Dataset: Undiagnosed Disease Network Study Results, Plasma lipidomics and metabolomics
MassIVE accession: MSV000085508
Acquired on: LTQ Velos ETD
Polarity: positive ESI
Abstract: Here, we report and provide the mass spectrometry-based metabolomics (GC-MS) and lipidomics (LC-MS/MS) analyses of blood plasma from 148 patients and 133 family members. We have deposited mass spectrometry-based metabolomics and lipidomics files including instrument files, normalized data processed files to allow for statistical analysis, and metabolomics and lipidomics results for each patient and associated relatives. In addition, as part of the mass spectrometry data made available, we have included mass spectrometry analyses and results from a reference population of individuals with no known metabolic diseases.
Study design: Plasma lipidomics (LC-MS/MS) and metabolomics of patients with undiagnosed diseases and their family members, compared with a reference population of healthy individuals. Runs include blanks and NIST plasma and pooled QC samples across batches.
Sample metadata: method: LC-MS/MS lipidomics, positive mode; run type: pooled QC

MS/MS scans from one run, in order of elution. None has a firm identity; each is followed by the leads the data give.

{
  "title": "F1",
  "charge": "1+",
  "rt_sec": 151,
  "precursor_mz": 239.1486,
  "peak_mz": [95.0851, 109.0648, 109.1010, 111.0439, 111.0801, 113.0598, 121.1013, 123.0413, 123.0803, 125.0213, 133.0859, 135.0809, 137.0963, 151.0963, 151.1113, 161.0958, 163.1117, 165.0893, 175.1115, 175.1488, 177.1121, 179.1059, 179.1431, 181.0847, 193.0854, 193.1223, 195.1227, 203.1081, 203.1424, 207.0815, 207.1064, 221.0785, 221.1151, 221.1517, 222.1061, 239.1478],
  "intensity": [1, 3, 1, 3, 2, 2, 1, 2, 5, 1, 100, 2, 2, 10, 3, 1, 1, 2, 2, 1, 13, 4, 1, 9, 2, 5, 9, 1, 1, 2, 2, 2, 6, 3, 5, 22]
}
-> [M+H]+ of C10H22O6, probably pentaethylene glycol, OCCOCCOCCOCCOCCO. Likely class: Organooxygen compounds. (p = 0.88).
Possible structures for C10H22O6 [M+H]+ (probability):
pentaethylene glycol, OCCOCCOCCOCCOCCO 0.88
not listed 0.12
Annotated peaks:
123.0803 C8H11O+
133.0859 C6H13O3+ from *CCOCCOCCO
151.0963 C6H15O4+ from *OCCOCCOCCO
177.1121 C8H17O4+ from *CCOCCOCCOCCO
195.1227 C8H19O5+ (C2H4O lost)
239.1478 C10H23O6+ precursor

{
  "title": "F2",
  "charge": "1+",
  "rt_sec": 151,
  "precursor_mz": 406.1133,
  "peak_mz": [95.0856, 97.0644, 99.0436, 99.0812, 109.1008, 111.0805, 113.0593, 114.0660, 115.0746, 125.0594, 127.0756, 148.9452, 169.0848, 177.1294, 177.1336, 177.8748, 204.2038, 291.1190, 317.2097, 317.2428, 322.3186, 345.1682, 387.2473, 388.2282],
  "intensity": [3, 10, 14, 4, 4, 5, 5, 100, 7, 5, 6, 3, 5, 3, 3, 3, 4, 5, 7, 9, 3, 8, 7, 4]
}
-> Low-mass fragments fit 127.0756 C7H11O2+, 125.0594 C7H9O2+, 114.0660 C4H8N3O+, 113.0593 C6H9O2+, 99.0436 C5H7O2+, 97.0644 C6H9O+. No formula scored well. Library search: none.

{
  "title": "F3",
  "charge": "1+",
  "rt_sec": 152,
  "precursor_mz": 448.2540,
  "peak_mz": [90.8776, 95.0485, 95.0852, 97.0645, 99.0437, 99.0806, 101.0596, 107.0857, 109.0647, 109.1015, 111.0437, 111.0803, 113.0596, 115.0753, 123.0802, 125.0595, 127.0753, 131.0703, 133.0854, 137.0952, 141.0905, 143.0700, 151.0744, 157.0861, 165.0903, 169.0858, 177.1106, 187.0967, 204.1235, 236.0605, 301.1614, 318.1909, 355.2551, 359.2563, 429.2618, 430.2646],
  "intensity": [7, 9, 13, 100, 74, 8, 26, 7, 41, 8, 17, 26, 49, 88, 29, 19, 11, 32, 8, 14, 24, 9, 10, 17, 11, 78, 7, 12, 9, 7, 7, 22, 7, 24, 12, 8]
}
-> Best ion formula, uncertain: C21H38NO9+. (p = 0.59).
Annotated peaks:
95.0485 C6H7O+
95.0852 C7H11+
97.0645 C6H9O+
99.0437 C5H7O2+
99.0806 C6H11O+
101.0596 C5H9O2+
107.0857 C8H11+
109.0647 C7H9O+
109.1015 C8H13+
111.0437 C6H7O2+
111.0803 C7H11O+
113.0596 C6H9O2+
115.0753 C6H11O2+
123.0802 C8H11O+
125.0595 C7H9O2+
127.0753 C7H11O2+
131.0703 C6H11O3+
133.0854 C6H13O3+
137.0952 C9H13O+
141.0905 C8H13O2+
143.0700 C7H11O3+
151.0744 C9H11O2+
157.0861 C8H13O3+
165.0903 C10H13O2+
169.0858 C9H13O3+
187.0967 C9H15O4+
204.1235 C9H18NO4+
318.1909 C15H28NO6+

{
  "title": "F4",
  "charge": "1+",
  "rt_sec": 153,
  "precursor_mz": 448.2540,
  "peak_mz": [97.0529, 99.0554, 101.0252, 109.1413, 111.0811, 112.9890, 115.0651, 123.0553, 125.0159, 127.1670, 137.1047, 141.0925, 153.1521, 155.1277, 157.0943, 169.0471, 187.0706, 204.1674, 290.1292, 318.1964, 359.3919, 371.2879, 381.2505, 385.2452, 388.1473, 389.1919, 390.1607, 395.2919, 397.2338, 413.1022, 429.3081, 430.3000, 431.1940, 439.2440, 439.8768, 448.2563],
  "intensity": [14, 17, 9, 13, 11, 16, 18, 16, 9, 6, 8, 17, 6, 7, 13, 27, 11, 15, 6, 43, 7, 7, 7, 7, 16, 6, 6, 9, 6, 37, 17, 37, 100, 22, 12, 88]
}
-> Low-mass fragments fit 123.0553 C6H7N2O+, 99.0554 C4H7N2O+. No formula scored well. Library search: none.

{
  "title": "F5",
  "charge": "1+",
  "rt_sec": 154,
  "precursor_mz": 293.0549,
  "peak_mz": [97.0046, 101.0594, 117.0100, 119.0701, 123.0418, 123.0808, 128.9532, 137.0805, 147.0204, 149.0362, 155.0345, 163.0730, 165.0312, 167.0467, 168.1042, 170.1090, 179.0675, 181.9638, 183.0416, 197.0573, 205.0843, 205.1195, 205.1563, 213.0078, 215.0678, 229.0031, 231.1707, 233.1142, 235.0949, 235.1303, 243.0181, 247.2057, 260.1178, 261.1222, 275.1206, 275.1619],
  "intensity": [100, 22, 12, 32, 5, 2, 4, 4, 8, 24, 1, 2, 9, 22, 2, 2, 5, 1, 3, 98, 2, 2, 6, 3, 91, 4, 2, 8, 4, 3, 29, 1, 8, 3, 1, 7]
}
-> Reads as inorganic or metal-containing ion. A better scan would help confirm this. (p = 0.78)

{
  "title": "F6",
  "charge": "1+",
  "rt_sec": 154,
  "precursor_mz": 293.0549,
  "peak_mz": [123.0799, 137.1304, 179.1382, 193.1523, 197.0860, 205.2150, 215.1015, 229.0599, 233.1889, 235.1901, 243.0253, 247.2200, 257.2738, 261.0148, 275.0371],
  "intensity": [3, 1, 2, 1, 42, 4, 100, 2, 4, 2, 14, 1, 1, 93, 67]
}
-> Reads as inorganic or metal-containing ion. A better scan would help confirm this. (p = 0.78)

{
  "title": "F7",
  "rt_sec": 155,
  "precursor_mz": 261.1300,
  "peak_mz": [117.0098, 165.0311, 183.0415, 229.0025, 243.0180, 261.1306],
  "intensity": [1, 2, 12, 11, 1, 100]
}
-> The ion is C10H22NaO6+. Another ion of the same compound would help confirm this.

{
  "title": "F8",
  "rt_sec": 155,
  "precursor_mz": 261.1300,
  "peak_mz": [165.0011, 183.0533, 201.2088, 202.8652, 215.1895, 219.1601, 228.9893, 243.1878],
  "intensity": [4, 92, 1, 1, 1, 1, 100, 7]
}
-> The ion is C10H22NaO6+. Another ion of the same compound would help confirm this. Some main peaks are unassigned, so the spectrum may be mixed.

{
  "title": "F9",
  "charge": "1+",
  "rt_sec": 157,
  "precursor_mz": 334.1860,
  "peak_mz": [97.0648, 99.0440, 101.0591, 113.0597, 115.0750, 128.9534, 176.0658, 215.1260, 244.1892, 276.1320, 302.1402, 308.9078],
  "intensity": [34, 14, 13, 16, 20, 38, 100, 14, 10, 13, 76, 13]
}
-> Low-mass fragments fit 115.0750 C6H11O2+, 113.0597 C6H9O2+, 99.0440 C5H7O2+, 97.0648 C6H9O+. No formula scored well. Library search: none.

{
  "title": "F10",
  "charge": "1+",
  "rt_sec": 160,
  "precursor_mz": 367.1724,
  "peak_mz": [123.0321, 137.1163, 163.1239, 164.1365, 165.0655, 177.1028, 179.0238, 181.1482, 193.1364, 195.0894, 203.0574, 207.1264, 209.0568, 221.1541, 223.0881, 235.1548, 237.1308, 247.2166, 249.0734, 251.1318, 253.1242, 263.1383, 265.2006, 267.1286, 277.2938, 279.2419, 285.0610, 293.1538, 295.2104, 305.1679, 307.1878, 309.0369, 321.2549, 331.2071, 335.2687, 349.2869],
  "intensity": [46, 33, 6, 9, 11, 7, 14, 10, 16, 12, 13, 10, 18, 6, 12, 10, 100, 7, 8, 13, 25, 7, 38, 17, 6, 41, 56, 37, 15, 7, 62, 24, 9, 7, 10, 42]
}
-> Best ion formula, uncertain: C17H28NaO7+. A better scan would help confirm this. Some main peaks are unassigned, so the spectrum may be mixed.

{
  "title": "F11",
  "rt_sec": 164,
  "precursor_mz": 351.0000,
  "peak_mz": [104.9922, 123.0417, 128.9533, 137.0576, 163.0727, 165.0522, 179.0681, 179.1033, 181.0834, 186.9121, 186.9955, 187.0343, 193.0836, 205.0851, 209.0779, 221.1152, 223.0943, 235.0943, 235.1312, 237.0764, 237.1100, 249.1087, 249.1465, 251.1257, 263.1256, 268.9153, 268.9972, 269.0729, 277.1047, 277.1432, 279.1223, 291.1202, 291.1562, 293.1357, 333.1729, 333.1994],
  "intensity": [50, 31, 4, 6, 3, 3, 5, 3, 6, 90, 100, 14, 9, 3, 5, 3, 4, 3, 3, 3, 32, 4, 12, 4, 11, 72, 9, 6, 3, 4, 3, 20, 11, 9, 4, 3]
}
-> Probably not a sample metabolite as such: salt cluster ion, C8H12O8Na5+. A better scan would help confirm this. (p = 0.92)

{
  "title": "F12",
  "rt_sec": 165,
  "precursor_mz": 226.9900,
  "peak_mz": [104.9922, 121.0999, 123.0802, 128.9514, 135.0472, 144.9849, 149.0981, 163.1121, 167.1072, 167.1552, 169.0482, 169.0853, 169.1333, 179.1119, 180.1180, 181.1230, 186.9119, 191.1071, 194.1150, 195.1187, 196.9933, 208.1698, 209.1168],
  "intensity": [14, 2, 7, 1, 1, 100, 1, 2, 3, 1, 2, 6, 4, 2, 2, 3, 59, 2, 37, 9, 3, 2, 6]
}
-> Reads as inorganic or metal-containing ion. A better scan would help confirm this. (p = 0.78)

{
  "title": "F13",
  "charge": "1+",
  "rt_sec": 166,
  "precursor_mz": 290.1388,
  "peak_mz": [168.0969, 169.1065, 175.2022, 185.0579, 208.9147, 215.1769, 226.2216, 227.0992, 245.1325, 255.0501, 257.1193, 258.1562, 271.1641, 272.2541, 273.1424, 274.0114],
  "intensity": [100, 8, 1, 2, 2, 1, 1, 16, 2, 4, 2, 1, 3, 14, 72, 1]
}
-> Best ion formula, uncertain: C16H20NO4+. A better scan would help confirm this. Some main peaks are unassigned, so the spectrum may be mixed.

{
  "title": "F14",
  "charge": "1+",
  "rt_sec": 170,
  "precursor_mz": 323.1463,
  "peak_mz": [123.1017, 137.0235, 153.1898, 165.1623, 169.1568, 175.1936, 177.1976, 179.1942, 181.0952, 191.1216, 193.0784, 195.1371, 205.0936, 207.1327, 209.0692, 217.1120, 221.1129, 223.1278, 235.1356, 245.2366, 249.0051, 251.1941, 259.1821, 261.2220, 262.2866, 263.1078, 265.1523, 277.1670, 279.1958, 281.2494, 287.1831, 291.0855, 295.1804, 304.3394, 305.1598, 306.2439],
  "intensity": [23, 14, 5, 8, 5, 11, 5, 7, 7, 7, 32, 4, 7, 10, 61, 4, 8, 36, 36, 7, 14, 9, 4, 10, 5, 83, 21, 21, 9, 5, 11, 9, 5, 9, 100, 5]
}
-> Best ion formula, uncertain: C15H24NaO6+. A better scan would help confirm this. Some main peaks are unassigned, so the spectrum may be mixed.

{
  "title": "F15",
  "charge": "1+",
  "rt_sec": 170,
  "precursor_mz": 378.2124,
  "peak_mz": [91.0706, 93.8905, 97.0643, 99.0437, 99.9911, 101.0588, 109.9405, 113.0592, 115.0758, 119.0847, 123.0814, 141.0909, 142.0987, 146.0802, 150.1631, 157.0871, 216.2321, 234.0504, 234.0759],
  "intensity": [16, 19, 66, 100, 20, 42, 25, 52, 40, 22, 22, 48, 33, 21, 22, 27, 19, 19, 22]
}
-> Low-mass fragments fit 141.0909 C8H13O2+, 115.0758 C6H11O2+, 113.0592 C6H9O2+, 99.0437 C5H7O2+. No formula scored well. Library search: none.
